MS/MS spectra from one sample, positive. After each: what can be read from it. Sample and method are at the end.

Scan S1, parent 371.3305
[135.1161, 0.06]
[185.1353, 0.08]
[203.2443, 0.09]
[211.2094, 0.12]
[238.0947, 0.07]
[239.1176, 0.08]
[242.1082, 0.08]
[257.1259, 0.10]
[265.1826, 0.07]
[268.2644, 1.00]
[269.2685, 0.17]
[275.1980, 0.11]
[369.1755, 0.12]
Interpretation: Ion formula probably C21H43N2O3+. This scan alone may not settle the call. RT 298 s.
Peaks: 268.2644 = C17H34NO+ | 135.1161 = C10H15+

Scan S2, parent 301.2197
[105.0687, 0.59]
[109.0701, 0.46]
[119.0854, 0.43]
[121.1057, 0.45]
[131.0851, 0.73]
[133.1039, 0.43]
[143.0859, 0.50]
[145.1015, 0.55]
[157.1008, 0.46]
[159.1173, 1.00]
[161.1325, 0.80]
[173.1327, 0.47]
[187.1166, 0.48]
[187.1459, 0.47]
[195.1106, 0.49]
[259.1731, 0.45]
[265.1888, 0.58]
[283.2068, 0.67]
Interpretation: Ion formula probably C20H29O2+. RT 373 s.
Peaks: 283.2068 = C20H27O+ | 173.1327 = C13H17+ | 161.1325 = C12H17+ | 159.1173 = C12H15+ | 157.1008 = C12H13+ | 145.1015 = C11H13+ | 143.0859 = C11H11+ | 131.0851 = C10H11+ | 119.0854 = C9H11+ | 105.0687 = C8H9+

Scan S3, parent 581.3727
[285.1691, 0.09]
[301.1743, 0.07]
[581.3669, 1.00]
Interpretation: Ion formula probably C30H54NaO9+. This scan alone may not settle the call. RT 402 s.
Peaks: 581.3669 = C30H54NaO9+ precursor | 301.1743 = C17H26NaO3+
Candidates for C30H54O9 [M+Na]+, with the chance of each: Anapoe-X-114, CC(C)(C)CC(C)(C)c1ccc(OCCOCCOCCOCCOCCOCCOCCOCCO)cc1: 0.24 | CCCCCCCCc1ccc(OCCOCCOCCOCCOCCOCCOCCOCCO)cc1: 0.08 | other: 0.68

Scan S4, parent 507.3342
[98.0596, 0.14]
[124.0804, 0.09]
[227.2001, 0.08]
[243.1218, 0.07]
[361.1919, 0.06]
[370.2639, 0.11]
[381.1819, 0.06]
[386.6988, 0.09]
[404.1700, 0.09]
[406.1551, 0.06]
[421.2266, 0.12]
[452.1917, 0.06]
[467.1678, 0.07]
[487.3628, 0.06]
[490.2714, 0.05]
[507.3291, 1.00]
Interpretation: Ion formula probably C29H47O7+. This scan alone may not settle the call. RT 449 s.

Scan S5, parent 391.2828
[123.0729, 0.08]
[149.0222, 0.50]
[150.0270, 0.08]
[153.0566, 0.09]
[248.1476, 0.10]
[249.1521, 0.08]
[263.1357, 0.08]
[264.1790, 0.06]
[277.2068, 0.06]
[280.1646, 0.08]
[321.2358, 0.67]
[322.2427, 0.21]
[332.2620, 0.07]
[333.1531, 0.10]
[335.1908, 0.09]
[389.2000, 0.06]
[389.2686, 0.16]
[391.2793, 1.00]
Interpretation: Ion formula probably C22H40NaO4+. Another ion of the same compound would help confirm this. RT 544 s.

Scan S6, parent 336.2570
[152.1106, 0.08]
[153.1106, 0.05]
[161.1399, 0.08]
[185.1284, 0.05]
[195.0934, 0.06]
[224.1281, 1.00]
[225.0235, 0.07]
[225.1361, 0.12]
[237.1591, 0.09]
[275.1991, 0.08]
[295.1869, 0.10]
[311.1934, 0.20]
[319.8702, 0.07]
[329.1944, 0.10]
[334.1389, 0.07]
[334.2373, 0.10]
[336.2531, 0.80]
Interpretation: Ion formula probably C20H34NO3+. This scan alone may not settle the call. RT 550 s.
Peaks: 336.2531 = C20H34NO3+ precursor | 275.1991 = C18H27O2+ | 224.1281 = C12H18NO3+

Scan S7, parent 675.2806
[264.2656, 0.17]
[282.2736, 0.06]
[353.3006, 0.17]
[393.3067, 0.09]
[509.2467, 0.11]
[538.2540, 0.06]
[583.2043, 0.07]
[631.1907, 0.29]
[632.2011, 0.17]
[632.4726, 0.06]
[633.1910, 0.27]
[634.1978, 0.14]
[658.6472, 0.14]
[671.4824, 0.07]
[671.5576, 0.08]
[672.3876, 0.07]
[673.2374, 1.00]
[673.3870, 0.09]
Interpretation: Ion formula probably C37H40N4NaO7+. Another ion of the same compound would help confirm this. Some main peaks are unassigned, so the spectrum may be mixed. RT 620 s.

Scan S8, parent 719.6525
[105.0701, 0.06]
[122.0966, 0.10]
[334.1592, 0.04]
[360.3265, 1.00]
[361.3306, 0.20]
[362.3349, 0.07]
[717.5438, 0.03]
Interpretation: Ion formula probably C48H83N2O2+. This scan alone may not settle the call. RT 651 s.
Peaks: 360.3265 = C24H42NO+ | 122.0966 = C8H12N+ | 105.0701 = C8H9+

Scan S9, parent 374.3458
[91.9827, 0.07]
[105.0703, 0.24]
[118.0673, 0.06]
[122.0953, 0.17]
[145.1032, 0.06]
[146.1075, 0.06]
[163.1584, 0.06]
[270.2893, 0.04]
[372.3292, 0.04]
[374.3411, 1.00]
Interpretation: Ion formula probably C25H44NO+. RT 671 s.
Peaks: 374.3411 = C25H44NO+ precursor | 122.0953 = C8H12N+ | 105.0703 = C8H9+
Candidates for C25H43NO [M+H]+, with the chance of each: CCCCCCCCCCCCCCCCC(=O)NCCc1ccccc1 (in silico): 0.11 | other: 0.89

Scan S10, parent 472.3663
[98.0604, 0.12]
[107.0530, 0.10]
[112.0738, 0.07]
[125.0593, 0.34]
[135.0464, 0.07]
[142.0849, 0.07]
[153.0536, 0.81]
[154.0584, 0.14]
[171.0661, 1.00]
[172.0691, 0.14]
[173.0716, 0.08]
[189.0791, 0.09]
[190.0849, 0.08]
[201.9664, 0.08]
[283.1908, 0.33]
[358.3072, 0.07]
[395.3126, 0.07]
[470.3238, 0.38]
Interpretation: Ion C26H50NO6+, likely [M+NH4]+ of C26H46O6; structure open. RT 676 s.
Peaks: 395.3126 = C24H43O4+ | 283.1908 = C16H27O4+ | 190.0849 = C11H12NO2+ | 171.0661 = C8H11O4+ | 153.0536 = C8H9O3+ | 125.0593 = C7H9O2+

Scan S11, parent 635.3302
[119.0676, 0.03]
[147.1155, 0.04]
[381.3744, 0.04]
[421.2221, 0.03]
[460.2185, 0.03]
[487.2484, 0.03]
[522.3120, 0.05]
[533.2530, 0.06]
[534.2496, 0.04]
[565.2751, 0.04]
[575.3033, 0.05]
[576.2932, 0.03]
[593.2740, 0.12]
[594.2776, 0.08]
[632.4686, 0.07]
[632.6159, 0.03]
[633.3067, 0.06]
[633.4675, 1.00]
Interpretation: Ion formula probably C38H43N4O5+. This scan alone may not settle the call. RT 705 s.

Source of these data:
Organism or sample type: Cyanobacteria
Mass spectrometer: maXis
Preparation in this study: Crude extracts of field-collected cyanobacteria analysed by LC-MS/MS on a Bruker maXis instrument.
Run details: material: field-collected marine cyanobacteria crude extract; method: maXis LC-MS/MS
Dataset: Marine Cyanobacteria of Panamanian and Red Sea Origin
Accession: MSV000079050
